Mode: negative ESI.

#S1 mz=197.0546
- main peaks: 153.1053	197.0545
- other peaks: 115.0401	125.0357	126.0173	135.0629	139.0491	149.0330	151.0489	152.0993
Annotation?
Mass differences fit CH2O2 to 151.0489.

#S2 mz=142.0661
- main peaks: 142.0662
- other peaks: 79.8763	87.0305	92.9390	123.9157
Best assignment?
Best ion formula, uncertain: C10H8N-.

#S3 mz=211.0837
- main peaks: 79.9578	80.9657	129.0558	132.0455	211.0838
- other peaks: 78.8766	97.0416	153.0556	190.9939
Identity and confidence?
Not annotated.

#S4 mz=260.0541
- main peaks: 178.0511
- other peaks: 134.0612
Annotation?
Tentative formulas, best first: C11H9F3NO3-, score 0.15.

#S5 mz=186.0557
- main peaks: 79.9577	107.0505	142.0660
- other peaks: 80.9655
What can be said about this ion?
C11H8NO2-; most likely C11H9NO2 as [M-H]-. No structure assigned.

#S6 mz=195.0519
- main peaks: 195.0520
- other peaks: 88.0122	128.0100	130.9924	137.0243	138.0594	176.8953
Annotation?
Best ion formula, uncertain: C7H7N4O3-.

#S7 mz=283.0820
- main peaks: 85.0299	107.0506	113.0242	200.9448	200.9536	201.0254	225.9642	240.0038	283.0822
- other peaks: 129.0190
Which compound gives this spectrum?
Tentatively P-cresol glucuronide, Cc1ccc(OC2OC(C(=O)O)C(O)C(O)C2O)cc1 or a related isomer (C13H16O7, [M-H]-).
Candidates for C13H16O7 [M-H]-, with the chance of each: P-cresol glucuronide, Cc1ccc(OC2OC(C(=O)O)C(O)C(O)C2O)cc1: 0.36 | 6-(benzyloxy)-3,4,5-trihydroxyoxane-2-carboxylic acid, O=C(O)C1OC(OCc2ccccc2)C(O)C(O)C1O: 0.10 | benzyl (3S,5S)-3,4,5,6-tetrahydroxyoxane-2-carboxylate, O=C(OCc1ccccc1)C1OC(O)C(O)C(O)C1O: 0.03 | something else: 0.51

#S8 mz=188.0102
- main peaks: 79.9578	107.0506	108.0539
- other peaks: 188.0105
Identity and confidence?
Composition C7H7O4S-; not identified further. The selected precursor is its M+1 isotope peak.

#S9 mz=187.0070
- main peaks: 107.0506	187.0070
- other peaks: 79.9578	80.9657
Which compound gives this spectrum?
Main product ions: 107.0506 C7H7O-, 80.9657 HO3S-. [M-H]- of C7H8O4S, probably p-Cresol sulfate, Cc1ccc(OS(=O)(=O)O)cc1. Likely class: Organic sulfuric acids and derivatives.
Candidates for C7H8O4S [M-H]-, with the chance of each: p-Cresol sulfate, Cc1ccc(OS(=O)(=O)O)cc1: 0.74 | o-cresol sulfate, Cc1ccccc1OS(=O)(=O)O: 0.05 | something else: 0.21

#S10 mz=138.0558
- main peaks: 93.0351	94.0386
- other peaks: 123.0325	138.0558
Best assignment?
C7H8NO2-; most likely C7H9NO2 as [M-H]-. No structure assigned. Some main peaks are unassigned, so the spectrum may be mixed.

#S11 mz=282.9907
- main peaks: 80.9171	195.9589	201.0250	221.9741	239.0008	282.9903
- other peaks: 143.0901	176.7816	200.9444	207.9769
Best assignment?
Reads as inorganic or metal-containing ion.

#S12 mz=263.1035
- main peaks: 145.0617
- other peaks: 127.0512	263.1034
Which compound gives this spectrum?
Assigned ions: 145.0617 C5H9N2O3-, 127.0512 C5H7N2O2-. [M-H]- of C13H16N2O4, probably Phenylacetylglutamine, NC(=O)CCC(NC(=O)Cc1ccccc1)C(=O)O.
Candidates for C13H16N2O4 [M-H]-, with the chance of each: Phenylacetylglutamine, NC(=O)CCC(NC(=O)Cc1ccccc1)C(=O)O: 0.82 | something else: 0.18

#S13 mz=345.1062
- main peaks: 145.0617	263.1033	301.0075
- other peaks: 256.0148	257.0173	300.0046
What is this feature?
Tentative formulas, best first: C15H16F3N2O4-, score 0.29.

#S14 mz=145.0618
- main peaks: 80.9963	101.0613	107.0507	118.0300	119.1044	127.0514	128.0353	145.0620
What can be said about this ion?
Assigned ions: 128.0353 C5H6NO3-, 127.0514 C5H7N2O2-. C5H9N2O3-; most likely C5H10N2O3 as [M-H]-. No structure assigned.

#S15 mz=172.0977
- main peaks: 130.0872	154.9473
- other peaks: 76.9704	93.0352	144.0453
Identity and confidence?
Fragment formulas: 130.0872 C6H12NO2-, 93.0352 C6H5O-. C8H14NO3-; most likely C8H15NO3 as [M-H]-. No structure assigned. Some main peaks are unassigned, so the spectrum may be mixed.
